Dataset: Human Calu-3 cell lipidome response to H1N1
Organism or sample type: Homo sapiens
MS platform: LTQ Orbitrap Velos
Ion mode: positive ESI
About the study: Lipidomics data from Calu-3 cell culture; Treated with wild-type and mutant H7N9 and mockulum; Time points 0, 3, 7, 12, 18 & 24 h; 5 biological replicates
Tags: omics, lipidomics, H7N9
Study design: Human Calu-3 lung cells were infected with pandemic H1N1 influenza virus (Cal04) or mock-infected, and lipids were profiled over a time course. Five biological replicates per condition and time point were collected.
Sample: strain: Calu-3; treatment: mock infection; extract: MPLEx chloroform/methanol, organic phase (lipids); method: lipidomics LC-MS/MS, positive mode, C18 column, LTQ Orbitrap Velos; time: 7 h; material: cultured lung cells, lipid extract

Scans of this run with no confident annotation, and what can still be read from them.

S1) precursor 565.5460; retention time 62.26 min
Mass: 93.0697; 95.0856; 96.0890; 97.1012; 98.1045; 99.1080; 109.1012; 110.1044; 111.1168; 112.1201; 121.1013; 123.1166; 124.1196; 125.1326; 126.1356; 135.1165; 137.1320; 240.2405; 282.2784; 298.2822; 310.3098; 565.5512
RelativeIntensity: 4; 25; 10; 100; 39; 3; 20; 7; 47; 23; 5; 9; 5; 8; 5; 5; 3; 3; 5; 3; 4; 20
Small ions: 125.1326 C9H17+, 123.1166 C9H15+, 121.1013 C9H13+, 111.1168 C8H15+, 109.1012 C8H13+, 97.1012 C7H13+, 95.0856 C7H11+.

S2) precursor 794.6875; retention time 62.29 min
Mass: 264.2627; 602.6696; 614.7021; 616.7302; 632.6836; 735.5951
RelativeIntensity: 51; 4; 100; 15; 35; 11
Ion formula probably C48H92NO7+. This scan alone may not settle the call. Much of the strong signal is not assigned to this ion.

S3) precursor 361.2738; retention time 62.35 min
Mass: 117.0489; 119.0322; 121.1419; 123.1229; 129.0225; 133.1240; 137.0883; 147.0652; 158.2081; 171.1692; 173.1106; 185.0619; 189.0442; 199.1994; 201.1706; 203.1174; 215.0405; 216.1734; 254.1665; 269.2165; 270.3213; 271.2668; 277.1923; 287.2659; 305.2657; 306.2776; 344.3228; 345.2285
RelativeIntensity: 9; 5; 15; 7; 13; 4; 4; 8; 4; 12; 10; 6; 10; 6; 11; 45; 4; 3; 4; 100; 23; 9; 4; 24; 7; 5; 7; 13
Composition C23H37O3+; not identified further. This scan alone may not settle the call. Much of the strong signal is not assigned to this ion.

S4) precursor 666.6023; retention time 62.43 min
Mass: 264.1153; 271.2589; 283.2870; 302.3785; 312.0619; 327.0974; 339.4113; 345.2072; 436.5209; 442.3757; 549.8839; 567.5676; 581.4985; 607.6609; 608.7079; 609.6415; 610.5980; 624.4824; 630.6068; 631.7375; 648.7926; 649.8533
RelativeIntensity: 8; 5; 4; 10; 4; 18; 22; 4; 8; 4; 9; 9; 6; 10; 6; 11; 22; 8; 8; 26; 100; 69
Composition C41H80NO5+; not identified further. This scan alone may not settle the call. Much of the strong signal is not assigned to this ion.

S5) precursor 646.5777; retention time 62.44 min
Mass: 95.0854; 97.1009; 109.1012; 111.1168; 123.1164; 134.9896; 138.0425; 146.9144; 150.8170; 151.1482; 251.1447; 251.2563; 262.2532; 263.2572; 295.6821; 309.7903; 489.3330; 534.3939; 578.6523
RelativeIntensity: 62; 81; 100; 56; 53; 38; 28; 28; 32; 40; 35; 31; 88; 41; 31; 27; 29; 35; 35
Ion formula probably C41H76NO4+. Confidence 0.70.
Peaks:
  262.2532 C18H32N+
  151.1482 C11H19+
  123.1164 C9H15+
  111.1168 C8H15+
  109.1012 C8H13+
  97.1009 C7H13+
  95.0854 C7H11+

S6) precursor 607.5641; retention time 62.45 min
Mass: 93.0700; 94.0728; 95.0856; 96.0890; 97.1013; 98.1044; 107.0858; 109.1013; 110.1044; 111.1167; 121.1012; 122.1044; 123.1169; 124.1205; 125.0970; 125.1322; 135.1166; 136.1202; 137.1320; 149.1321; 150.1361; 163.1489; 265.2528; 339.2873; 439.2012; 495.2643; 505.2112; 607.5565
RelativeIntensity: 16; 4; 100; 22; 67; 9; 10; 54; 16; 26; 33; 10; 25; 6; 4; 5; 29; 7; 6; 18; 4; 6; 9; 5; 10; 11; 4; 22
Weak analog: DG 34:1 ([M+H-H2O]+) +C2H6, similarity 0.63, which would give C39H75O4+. Formula candidates: C39H75O4+ (71% of fragment height). Small ions: 163.1489 C12H19+, 149.1321 C11H17+, 137.1320 C10H17+, 135.1166 C10H15+, 123.1169 C9H15+, 121.1012 C9H13+, 111.1167 C8H15+, 109.1013 C8H13+, 107.0858 C8H11+, 97.1013 C7H13+, 95.0856 C7H11+, 93.0700 C7H9+.

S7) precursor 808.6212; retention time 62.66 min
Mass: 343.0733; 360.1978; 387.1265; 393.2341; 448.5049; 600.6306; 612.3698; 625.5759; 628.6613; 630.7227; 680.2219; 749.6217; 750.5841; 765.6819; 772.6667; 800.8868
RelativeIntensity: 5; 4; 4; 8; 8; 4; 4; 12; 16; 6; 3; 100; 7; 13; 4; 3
Composition C47H87NO7P+; not identified further. Class: Glycerophospholipids. This scan alone may not settle the call. Confidence 0.97.
Peaks:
  749.6217 C46H86O5P+ (CHNO2 lost)

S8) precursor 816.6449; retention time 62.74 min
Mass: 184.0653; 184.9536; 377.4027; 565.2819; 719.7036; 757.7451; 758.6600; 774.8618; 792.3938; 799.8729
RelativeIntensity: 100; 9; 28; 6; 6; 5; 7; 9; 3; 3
A weak lead: PC 38:1, C46H90NO8P, [M+H]+. This scan alone may not settle the call. Confidence 0.67.

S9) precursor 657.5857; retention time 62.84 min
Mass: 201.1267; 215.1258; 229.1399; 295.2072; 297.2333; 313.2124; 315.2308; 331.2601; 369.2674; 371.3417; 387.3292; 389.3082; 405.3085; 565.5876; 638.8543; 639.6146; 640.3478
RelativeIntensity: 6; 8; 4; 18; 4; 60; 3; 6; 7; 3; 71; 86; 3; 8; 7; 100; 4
Composition C43H77O4+; not identified further. This scan alone may not settle the call.

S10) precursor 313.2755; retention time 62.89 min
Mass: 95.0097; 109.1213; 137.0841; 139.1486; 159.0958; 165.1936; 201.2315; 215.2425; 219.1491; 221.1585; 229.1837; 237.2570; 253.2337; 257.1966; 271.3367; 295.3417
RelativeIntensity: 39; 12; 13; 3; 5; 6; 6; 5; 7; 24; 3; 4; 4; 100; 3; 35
Composition C19H37O3+; not identified further. This scan alone may not settle the call. Much of the strong signal is not assigned to this ion.

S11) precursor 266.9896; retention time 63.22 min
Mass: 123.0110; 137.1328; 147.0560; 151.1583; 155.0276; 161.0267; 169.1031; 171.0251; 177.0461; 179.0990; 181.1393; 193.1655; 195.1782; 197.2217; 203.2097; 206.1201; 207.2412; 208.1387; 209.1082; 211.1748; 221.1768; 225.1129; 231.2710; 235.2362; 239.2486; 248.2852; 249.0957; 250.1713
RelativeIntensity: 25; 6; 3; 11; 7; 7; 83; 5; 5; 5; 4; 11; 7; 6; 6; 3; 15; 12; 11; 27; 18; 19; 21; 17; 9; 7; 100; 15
Reads as inorganic or metal-containing ion. This scan alone may not settle the call. Confidence 0.78.

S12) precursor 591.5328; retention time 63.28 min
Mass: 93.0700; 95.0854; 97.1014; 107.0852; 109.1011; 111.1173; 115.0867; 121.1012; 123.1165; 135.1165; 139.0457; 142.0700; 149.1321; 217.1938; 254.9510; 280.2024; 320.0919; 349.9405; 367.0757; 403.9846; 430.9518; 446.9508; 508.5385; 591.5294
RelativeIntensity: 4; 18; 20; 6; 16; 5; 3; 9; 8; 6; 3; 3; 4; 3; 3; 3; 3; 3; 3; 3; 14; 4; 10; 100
Formula candidates: C38H71O4+ (65% of fragment height). Small ions: 149.1321 C11H17+, 135.1165 C10H15+, 123.1165 C9H15+, 121.1012 C9H13+, 115.0867 C5H11N2O+, 111.1173 C8H15+, 109.1011 C8H13+, 107.0852 C8H11+, 97.1014 C7H13+, 95.0854 C7H11+, 93.0700 C7H9+.

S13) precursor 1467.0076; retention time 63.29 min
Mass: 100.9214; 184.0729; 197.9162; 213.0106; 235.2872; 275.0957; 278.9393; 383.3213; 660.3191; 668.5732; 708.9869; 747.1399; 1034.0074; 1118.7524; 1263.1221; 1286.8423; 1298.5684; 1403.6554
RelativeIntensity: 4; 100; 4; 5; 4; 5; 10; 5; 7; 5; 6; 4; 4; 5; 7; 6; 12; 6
Ion formula probably C81H146NO17P2+. Confidence 0.75.
Peaks:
  278.9393 C3H4O13P+
  184.0729 C5H15NO4P+

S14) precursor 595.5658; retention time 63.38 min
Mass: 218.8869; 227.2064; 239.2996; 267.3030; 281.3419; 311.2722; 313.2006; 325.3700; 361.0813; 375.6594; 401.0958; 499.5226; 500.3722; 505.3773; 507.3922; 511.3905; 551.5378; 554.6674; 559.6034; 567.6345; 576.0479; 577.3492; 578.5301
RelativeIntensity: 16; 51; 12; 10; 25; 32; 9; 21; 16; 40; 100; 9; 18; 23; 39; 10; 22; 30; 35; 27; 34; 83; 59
Ion formula probably C38H75O4+.

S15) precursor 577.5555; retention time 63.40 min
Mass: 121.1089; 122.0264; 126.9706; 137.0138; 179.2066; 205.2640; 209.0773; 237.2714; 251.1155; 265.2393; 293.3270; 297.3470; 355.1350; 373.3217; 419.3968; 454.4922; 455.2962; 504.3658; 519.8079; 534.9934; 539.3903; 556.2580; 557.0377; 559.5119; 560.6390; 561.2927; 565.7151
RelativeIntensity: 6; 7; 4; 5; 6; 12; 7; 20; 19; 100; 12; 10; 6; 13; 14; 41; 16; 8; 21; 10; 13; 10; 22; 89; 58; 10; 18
Ion formula probably C38H73O3+. Another ion of the same compound would help confirm this.

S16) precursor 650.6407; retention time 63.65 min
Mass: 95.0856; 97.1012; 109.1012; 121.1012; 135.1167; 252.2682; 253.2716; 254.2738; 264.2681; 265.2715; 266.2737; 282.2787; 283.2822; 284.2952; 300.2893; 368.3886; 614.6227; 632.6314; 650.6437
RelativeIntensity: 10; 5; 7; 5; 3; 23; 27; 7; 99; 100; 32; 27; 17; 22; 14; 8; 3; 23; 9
Ion formula probably C42H84NO3+. This scan alone may not settle the call. Confidence 0.66.
Peaks:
  650.6437 precursor
  632.6314 C42H82NO2+ (H2O lost)
  368.3886 C24H50NO+
  300.2893 C18H38NO2+
  284.2952 C18H38NO+
  282.2787 C18H36NO+
  264.2681 C18H34N+
  252.2682 C17H34N+
  121.1012 C9H13+
  109.1012 C8H13+
  97.1012 C7H13+
  95.0856 C7H11+

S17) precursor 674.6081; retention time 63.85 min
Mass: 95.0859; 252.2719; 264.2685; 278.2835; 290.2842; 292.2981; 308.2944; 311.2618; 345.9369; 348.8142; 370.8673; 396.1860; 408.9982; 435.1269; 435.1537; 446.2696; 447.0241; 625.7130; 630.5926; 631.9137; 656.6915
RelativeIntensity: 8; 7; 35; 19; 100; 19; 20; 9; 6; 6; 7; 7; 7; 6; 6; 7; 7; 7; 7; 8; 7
Formula candidates: C43H80NO4+ (48% of fragment height). If C43H80NO4+: main product ions: 308.2944 C20H38NO+, 290.2842 C20H36N+, 278.2835 C19H36N+, 264.2685 C18H34N+, 95.0859 C7H11+.

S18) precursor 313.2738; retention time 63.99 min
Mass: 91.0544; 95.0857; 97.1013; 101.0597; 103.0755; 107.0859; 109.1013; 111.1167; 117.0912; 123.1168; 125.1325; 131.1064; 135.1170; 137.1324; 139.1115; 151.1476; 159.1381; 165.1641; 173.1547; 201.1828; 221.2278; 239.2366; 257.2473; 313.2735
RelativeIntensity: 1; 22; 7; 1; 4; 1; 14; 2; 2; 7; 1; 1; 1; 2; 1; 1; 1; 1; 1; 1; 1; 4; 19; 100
Probably MG 16:0, C19H38O4, as [M+H-H2O]+. Confidence 0.74.
Peaks:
  313.2735 precursor
  257.2473 C16H33O2+ (C3H4O lost)
  239.2366 C16H31O+ (C3H6O2 lost)
  137.1324 C10H17+
  135.1170 C10H15+
  125.1325 C9H17+
  123.1168 C9H15+
  117.0912 C6H13O2+
  111.1167 C8H15+
  109.1013 C8H13+
  103.0755 C5H11O2+
  97.1013 C7H13+
  95.0857 C7H11+
  91.0544 C7H7+

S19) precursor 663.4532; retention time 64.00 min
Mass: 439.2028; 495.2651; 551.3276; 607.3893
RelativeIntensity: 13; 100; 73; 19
[M+H]+ of C42H63O4P, probably Tris(2,4-di-tert-butylphenyl)phosphate, CC(C)(C)c1ccc(OP(=O)(Oc2ccc(C(C)(C)C)cc2C(C)(C)C)Oc2ccc(C(C)(C)C)cc2C(C)(C)C)c(C(C)(C)C)c1. Class: Organic phosphoric acids and derivatives. Confidence 0.80.
Peaks:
  607.3893 C38H56O4P+ (C4H8 lost)
  551.3276 C34H48O4P+
  495.2651 C30H40O4P+
  439.2028 C26H32O4P+
Ranked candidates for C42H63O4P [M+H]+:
  Tris(2,4-di-tert-butylphenyl)phosphate, CC(C)(C)c1ccc(OP(=O)(Oc2ccc(C(C)(C)C)cc2C(C)(C)C)Oc2ccc(C(C)(C)C)cc2C(C)(C)C)c(C(C)(C)C)c1: 80%
  tris(3,5-ditert-butylphenyl) phosphate, CC(C)(C)c1cc(OP(=O)(Oc2cc(C(C)(C)C)cc(C(C)(C)C)c2)Oc2cc(C(C)(C)C)cc(C(C)(C)C)c2)cc(C(C)(C)C)c1: 4%
  other: 16%
